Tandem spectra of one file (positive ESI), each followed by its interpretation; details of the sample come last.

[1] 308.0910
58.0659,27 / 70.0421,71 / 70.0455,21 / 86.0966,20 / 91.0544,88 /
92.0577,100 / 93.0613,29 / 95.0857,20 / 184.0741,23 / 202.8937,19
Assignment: By mass alone: 95.0857 C7H11+, 91.0544 C7H7+, 86.0966 C5H12N+, 58.0659 C3H8N+. Often a marker: 91.0544 (benzyl or tropylium); isomers are possible. Formula: undetermined. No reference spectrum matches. Retention time: 6.3 min.

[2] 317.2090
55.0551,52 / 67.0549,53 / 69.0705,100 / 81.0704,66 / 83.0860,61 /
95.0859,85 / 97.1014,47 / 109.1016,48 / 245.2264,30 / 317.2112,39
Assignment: Ion formula probably C20H29O3+. Retention time: 6.3 min.
Peak formulas, by exact mass: m/z 55.0551 C4H7+ | m/z 67.0549 C5H7+ | m/z 69.0705 C5H9+ | m/z 81.0704 C6H9+ | m/z 83.0860 C6H11+ | m/z 95.0859 C7H11+ | m/z 97.1014 C7H13+ | m/z 109.1016 C8H13+ | m/z 245.2264 C18H29+ loss of C2O3 | m/z 317.2112 C20H29O3+ (precursor)

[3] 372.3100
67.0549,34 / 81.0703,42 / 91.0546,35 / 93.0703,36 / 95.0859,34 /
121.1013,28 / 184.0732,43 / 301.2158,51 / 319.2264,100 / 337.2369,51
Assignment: By mass alone: 121.1013 C9H13+, 95.0859 C7H11+, 93.0703 C7H9+, 91.0546 C7H7+, 81.0703 C6H9+, 67.0549 C5H7+. Often a marker: 91.0546 (benzyl or tropylium); isomers are possible. Formula: undetermined. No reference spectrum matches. Retention time: 6.3 min.

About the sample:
Organism or sample type: Papio
MS platform: Q Exactive
Preparation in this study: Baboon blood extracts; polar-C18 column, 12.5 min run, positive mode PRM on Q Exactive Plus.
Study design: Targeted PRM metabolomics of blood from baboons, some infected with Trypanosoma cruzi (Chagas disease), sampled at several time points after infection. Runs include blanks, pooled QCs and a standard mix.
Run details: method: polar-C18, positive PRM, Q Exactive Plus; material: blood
Dataset: Massive UTEP BB Pos PRM 04192019
